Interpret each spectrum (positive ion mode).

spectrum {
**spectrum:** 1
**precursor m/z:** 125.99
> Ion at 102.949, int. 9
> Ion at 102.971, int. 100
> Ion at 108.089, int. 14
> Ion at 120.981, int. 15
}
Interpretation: Reads as inorganic or metal-containing ion. RT 99 s.

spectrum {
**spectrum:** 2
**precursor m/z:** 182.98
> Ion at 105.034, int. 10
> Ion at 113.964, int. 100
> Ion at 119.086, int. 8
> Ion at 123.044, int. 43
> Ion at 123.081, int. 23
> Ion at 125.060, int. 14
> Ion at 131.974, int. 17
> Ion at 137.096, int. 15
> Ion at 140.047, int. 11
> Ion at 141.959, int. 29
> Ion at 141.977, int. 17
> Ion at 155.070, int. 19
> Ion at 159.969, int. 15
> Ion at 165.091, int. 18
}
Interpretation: No confident formula. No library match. RT 100 s.

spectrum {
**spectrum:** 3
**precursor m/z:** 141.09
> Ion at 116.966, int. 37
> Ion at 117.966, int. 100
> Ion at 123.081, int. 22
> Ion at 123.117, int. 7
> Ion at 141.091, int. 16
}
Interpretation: By mass alone: 123.081 C8H11O+. No confident formula. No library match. RT 101 s.

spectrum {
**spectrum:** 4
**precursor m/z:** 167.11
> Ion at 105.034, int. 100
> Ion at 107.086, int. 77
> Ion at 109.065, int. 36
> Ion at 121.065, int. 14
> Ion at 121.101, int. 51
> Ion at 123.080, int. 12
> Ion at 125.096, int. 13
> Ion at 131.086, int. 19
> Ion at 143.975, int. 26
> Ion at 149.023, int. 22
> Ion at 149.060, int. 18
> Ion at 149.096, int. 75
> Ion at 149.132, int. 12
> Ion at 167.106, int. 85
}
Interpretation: No confident formula. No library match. RT 101 s.

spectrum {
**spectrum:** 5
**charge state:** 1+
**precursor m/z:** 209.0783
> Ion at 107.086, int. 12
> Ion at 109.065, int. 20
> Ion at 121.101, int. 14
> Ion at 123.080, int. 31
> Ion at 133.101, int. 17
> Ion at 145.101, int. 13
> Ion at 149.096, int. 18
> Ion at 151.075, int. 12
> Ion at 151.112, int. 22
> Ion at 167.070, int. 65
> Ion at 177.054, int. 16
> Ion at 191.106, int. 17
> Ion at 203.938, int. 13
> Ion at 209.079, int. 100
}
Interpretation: By mass alone: 123.080 C8H11O+, 109.065 C7H9O+, 107.086 C8H11+. No confident formula. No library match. RT 101 s.

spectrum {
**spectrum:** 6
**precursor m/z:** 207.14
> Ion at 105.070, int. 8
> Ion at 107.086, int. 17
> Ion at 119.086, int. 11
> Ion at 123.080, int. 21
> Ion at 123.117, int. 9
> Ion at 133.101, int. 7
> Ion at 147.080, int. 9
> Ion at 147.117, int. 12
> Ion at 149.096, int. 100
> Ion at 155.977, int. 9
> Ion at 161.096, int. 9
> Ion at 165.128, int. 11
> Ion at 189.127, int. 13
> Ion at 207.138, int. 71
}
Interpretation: By mass alone: 165.128 C11H17O+, 107.086 C8H11+, 105.070 C8H9+. No confident formula. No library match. RT 102 s.

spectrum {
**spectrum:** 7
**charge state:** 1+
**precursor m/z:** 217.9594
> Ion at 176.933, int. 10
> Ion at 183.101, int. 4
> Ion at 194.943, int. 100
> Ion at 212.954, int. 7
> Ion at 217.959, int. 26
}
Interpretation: Reads as inorganic or metal-containing ion. RT 102 s.

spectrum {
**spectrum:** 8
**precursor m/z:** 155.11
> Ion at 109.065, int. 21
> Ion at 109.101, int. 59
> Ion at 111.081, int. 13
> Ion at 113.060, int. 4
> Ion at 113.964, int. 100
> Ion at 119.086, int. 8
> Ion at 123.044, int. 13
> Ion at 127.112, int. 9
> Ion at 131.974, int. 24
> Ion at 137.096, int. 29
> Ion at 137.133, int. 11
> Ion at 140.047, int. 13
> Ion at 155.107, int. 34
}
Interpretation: No confident formula. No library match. RT 103 s.

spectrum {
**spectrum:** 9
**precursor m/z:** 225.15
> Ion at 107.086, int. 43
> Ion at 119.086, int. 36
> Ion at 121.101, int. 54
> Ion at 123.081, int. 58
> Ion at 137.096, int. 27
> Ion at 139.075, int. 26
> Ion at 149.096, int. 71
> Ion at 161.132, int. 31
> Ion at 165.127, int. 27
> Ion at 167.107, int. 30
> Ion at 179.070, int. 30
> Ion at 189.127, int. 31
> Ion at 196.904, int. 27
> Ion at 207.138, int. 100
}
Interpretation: By mass alone: 161.132 C12H17+, 149.096 C10H13O+, 137.096 C9H13O+, 123.081 C8H11O+, 119.086 C9H11+, 107.086 C8H11+. No confident formula. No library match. RT 103 s.

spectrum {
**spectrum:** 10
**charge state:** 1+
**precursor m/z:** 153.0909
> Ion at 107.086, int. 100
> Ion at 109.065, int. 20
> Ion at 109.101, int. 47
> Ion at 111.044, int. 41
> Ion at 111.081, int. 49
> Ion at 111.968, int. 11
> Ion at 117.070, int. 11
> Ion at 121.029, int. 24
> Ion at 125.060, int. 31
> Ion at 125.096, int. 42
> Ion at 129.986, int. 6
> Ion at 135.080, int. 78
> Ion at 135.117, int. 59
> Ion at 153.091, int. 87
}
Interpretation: By mass alone: 135.080 C9H11O+, 125.096 C8H13O+, 125.060 C7H9O2+, 111.081 C7H11O+, 111.044 C6H7O2+, 109.101 C8H13+, 109.065 C7H9O+, 107.086 C8H11+. No confident formula. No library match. RT 104 s.

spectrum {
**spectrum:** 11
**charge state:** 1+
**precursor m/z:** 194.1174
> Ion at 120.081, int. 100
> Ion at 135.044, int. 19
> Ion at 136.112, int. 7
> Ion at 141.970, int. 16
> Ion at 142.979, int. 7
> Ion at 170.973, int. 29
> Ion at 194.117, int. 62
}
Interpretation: By mass alone: 136.112 C9H14N+, 120.081 C8H10N+. Commonly read as 120.081 (phenylalanine immonium), though other structures fit. No confident formula. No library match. RT 104 s.

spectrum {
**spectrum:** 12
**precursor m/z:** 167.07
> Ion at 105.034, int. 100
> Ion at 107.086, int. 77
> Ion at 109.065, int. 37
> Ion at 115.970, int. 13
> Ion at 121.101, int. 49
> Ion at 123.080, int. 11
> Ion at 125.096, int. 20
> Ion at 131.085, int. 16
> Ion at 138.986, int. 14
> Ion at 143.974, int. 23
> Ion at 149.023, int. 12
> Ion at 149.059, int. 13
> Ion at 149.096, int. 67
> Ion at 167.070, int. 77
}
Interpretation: By mass alone: 123.080 C8H11O+, 109.065 C7H9O+, 107.086 C8H11+. No confident formula. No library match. RT 104 s.

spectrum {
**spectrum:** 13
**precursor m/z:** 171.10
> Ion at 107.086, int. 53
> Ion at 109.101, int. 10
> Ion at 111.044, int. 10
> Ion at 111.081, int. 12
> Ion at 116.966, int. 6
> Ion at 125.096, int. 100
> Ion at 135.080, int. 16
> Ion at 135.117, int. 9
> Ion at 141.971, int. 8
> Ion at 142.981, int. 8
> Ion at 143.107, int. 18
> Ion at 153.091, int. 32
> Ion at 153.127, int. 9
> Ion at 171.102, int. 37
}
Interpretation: By mass alone: 143.107 C8H15O2+, 125.096 C8H13O+, 111.044 C6H7O2+, 109.101 C8H13+, 107.086 C8H11+. No confident formula. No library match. RT 104 s.

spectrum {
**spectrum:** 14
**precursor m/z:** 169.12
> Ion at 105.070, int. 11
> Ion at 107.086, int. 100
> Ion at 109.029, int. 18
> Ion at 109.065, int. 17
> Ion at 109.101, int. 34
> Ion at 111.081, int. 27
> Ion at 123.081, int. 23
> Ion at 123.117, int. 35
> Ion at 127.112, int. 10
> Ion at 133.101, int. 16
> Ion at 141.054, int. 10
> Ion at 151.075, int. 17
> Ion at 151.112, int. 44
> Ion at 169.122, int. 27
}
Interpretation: By mass alone: 127.112 C8H15O+, 123.081 C8H11O+, 111.081 C7H11O+, 109.065 C7H9O+. No confident formula. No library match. RT 105 s.

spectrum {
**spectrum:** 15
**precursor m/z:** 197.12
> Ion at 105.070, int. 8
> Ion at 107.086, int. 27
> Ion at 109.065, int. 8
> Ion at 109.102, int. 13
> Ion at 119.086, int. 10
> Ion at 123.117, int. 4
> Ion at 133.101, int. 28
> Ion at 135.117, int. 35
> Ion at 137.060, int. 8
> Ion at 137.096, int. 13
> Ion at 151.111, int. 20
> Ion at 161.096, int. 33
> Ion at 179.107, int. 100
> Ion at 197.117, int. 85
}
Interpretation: No confident formula. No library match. RT 105 s.

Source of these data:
The study covers: Homo sapiens, Felis catus
Mass spectrometer: qExactive
Preparation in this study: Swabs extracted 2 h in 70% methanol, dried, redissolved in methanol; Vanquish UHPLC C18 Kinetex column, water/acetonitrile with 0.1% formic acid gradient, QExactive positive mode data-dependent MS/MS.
Study design: Swab samples from skin, mouth, stool, fermented foods and household surfaces were collected from people who ferment foods at home, to study the chemical ecology of home food fermentation. Samples were analysed by untargeted LC-MS/MS within 48 hours of collection.
Method: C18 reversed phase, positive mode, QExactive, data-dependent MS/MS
Extract: 70% methanol swab extract
Dataset: Fermentation Festival Samples GNPS
